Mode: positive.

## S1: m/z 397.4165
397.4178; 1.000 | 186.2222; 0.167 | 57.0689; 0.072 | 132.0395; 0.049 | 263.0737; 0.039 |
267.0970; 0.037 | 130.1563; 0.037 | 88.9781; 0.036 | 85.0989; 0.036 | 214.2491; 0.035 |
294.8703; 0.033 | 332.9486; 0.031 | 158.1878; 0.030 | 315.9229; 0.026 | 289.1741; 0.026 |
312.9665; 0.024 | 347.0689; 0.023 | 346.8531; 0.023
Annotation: Best ion formula, uncertain: C25H53N2O+. tR 13.0 min.

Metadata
MS platform: 6545 Q-TOF LC/MS
Study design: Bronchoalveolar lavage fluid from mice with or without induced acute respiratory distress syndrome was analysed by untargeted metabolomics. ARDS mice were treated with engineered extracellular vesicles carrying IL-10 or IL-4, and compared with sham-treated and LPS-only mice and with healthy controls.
Run type: blank
Title: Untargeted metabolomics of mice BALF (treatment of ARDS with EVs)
Tags: BALF, Mouse, ARDS, Lung inflammation, Extracellular vesicles
